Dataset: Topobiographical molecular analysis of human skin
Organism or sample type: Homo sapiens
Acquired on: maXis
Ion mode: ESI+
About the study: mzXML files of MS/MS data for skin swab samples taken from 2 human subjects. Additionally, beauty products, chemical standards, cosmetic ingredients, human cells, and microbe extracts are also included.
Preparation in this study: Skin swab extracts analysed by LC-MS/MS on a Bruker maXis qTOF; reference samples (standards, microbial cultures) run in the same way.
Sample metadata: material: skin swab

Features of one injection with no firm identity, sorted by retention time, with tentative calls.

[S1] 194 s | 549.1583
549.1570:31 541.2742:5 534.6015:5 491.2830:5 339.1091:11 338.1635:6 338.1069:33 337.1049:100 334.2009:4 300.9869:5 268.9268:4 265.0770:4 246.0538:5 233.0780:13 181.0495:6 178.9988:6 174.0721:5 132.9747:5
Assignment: Ion formula probably C24H30NaO13+. Another ion of the same compound would help confirm this.
Peak formulas, by exact mass: m/z 181.0495 C9H9O4+; m/z 549.1570 precursor

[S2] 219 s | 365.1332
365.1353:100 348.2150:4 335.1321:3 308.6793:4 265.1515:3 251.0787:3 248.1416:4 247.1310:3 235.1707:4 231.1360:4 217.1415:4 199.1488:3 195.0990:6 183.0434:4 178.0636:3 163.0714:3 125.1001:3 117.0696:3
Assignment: Ion formula probably C20H22NaO5+. Another ion of the same compound would help confirm this.

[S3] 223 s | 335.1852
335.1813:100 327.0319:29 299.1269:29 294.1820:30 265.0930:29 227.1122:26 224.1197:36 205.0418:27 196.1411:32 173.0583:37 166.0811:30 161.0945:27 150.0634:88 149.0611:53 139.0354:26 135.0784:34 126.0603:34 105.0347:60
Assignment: Ion formula probably C17H28NaO5+. Another ion of the same compound would help confirm this.

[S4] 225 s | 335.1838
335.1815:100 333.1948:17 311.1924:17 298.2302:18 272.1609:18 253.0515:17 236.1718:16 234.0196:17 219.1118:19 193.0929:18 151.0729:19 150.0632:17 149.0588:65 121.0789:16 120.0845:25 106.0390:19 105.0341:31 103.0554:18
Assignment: Ion formula probably C17H28NaO5+. Another ion of the same compound would help confirm this.
Peak formulas, by exact mass: m/z 103.0554 C8H7+; m/z 105.0341 C7H5O+; m/z 149.0588 C9H9O2+; m/z 335.1815 precursor

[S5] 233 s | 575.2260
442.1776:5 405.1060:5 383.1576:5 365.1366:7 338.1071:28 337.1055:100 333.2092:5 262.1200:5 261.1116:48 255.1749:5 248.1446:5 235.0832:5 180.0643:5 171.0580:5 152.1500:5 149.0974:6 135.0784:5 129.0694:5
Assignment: Ion formula probably C31H36NaO9+.
Peak formulas, by exact mass: m/z 129.0694 C10H9+; m/z 255.1749 C18H23O+; m/z 261.1116 C15H17O4+

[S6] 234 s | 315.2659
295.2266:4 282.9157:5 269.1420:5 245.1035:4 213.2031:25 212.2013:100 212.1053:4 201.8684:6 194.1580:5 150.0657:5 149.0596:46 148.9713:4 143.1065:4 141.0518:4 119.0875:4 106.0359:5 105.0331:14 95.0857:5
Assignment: [M+H]+ of C17H34N2O3; best candidate, uncertain: carboxymethyl-[3-(decanoylamino)propyl]-dimethylazanium, CCCCCCCCCC(=O)NCCC[N+](C)(C)CC(=O)O. This scan alone may not settle the call.
Ranked candidates for C17H35N2O3 [M+H]+: carboxymethyl-[3-(decanoylamino)propyl]-dimethylazanium, CCCCCCCCCC(=O)NCCC[N+](C)(C)CC(=O)O 62%; none of these 38%
Peak formulas, by exact mass: m/z 95.0857 C7H11+; m/z 105.0331 C7H5O+; m/z 143.1065 C8H15O2+; m/z 149.0596 C9H9O2+; m/z 212.2013 C13H26NO+

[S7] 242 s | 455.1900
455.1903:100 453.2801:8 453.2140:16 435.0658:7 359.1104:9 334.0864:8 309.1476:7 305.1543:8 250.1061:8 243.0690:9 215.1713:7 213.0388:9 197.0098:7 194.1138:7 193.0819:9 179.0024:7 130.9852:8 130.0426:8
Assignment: Ion formula C20H32NaO10+; adduct and structure open. Another ion of the same compound would help confirm this.

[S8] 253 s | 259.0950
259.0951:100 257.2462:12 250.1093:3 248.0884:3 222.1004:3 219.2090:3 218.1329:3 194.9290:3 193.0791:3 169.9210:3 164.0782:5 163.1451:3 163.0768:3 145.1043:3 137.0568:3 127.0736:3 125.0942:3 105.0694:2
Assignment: Ion formula probably C13H16NaO4+. Another ion of the same compound would help confirm this.

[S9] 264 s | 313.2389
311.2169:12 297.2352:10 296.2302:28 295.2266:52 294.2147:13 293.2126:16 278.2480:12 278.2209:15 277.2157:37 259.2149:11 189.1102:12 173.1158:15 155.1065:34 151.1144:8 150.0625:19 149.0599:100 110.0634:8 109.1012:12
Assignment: Ion formula probably C18H33O4+.
Ranked candidates for C18H32O4 [M+H]+: 9,10-Dioxo-octadecanoic acid, CCCCCCCCC(=O)C(=O)CCCCCCCC(=O)O 13%; none of these 87%
Peak formulas, by exact mass: m/z 109.1012 C8H13+; m/z 149.0599 C9H9O2+; m/z 155.1065 C9H15O2+; m/z 173.1158 C9H17O3+; m/z 189.1102 C9H17O4+; m/z 277.2157 C18H29O2+ loss of 2 H2O; m/z 295.2266 C18H31O3+ loss of H2O

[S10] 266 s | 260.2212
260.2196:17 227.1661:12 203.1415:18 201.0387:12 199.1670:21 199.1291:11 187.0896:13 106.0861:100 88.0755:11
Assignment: [M+H]+ of C14H29NO3; best candidate, uncertain: N,N-bis(2-hydroxyethyl)decanamide, CCCCCCCCCC(=O)N(CCO)CCO. This scan alone may not settle the call.
Ranked candidates for C14H29NO3 [M+H]+: N,N-bis(2-hydroxyethyl)decanamide, CCCCCCCCCC(=O)N(CCO)CCO 66%; none of these 34%
Peak formulas, by exact mass: m/z 88.0755 C4H10NO+; m/z 106.0861 C4H12NO2+; m/z 199.1670 C12H23O2+ loss of C2H7NO; m/z 260.2196 precursor

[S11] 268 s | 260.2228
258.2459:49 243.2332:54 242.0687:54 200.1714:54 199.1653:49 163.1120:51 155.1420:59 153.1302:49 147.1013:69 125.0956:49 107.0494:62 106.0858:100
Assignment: Ion formula probably C14H30NO3+. This scan alone may not settle the call.

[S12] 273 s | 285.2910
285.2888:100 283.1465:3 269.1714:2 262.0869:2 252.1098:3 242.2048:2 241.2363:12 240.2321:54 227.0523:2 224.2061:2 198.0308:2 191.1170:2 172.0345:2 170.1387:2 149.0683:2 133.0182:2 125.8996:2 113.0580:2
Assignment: Ion formula probably C17H37N2O+. This scan alone may not settle the call.
Ranked candidates for C17H36N2O [M+H]+: N-[2-(dimethylamino)ethyl]tridecanamide, CCCCCCCCCCCCC(=O)NCCN(C)C 9%; N-[3-(Dimethylamino)propyl]dodecanamide, CCCCCCCCCCCC(=O)NCCCN(C)C 8%; N-[3-(ethylamino)propyl]dodecanamide, CCCCCCCCCCCC(=O)NCCCNCC 4%; none of these 79%
Peak formulas, by exact mass: m/z 240.2321 C15H30NO+ loss of C2H7N; m/z 285.2888 precursor

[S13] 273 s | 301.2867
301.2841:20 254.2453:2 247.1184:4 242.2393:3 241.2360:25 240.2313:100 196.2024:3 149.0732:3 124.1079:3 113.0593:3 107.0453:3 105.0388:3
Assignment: [M+H]+ of C17H36N2O2; a weak lead is lauramidopropyl dimethylamine oxide, CCCCCCCCCCCC(=O)NCCC[N+](C)(C)[O-] or something close to it.
Ranked candidates for C17H36N2O2 [M+H]+: lauramidopropyl dimethylamine oxide, CCCCCCCCCCCC(=O)NCCC[N+](C)(C)[O-] 63%; none of these 37%
Peak formulas, by exact mass: m/z 240.2313 C15H30NO+ loss of C2H7NO; m/z 301.2841 precursor

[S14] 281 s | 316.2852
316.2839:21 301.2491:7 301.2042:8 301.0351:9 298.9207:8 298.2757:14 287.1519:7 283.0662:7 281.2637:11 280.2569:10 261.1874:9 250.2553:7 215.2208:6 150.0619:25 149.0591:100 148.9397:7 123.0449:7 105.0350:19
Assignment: Ion formula probably C18H38NO3+.

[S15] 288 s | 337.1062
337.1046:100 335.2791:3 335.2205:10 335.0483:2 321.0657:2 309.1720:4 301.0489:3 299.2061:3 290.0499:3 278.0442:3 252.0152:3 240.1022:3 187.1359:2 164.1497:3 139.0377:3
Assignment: Ion formula probably C18H18NaO5+. Another ion of the same compound would help confirm this.

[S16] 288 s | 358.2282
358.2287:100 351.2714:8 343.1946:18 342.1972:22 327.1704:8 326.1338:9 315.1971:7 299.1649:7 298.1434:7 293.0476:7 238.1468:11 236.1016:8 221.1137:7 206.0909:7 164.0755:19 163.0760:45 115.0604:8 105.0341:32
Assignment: Ion formula probably C24H28N3+. This scan alone may not settle the call.

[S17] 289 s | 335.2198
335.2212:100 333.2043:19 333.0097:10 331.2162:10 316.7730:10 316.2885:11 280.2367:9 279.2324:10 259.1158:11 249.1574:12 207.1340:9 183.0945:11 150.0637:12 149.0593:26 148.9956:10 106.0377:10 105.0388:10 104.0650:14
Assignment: Ion formula probably C20H31O4+. This scan alone may not settle the call.

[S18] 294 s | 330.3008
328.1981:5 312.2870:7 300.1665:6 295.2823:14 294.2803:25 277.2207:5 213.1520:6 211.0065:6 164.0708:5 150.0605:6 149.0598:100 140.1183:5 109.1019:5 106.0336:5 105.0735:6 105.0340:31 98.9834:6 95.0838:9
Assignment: Ion formula probably C19H40NO3+.

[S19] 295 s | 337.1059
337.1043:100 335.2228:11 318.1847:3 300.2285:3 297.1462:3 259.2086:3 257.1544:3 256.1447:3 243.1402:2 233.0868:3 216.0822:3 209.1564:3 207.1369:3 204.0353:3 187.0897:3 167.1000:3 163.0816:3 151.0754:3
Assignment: Ion formula probably C18H18NaO5+. Another ion of the same compound would help confirm this.

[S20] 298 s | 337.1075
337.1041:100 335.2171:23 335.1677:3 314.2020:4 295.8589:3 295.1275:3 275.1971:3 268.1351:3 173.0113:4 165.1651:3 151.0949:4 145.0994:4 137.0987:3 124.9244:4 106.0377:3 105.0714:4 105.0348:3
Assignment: Ion formula probably C18H18NaO5+. Another ion of the same compound would help confirm this.

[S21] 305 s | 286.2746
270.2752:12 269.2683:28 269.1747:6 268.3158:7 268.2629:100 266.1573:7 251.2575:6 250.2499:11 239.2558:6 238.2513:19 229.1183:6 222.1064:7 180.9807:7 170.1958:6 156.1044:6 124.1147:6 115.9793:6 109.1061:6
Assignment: Ion formula probably C17H36NO2+. This scan alone may not settle the call.
Peak formulas, by exact mass: m/z 238.2513 C16H32N+ loss of CH4O2; m/z 250.2499 C17H32N+ loss of 2 H2O; m/z 268.2629 C17H34NO+ loss of H2O

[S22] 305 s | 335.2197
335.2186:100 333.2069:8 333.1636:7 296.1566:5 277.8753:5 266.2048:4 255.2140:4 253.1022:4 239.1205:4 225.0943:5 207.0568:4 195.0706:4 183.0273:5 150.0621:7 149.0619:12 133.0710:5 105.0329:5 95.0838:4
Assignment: Ion formula probably C20H31O4+. This scan alone may not settle the call.

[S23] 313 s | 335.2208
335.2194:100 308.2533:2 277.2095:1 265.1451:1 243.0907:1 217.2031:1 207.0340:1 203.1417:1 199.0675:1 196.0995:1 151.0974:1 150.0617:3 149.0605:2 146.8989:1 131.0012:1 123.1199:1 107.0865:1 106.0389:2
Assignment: Ion formula probably C20H31O4+. This scan alone may not settle the call.

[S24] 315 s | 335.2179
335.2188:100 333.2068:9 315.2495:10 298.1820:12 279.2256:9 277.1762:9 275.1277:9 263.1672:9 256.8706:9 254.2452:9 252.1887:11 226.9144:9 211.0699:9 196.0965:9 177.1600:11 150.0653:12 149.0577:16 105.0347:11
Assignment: Ion formula probably C20H31O4+. This scan alone may not settle the call.

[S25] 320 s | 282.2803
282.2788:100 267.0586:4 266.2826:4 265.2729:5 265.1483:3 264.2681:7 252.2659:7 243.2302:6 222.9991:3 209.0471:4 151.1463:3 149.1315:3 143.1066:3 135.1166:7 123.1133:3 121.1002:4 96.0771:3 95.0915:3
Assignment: C18H36NO+; most likely C18H35NO as [M+H]+. No structure assigned.
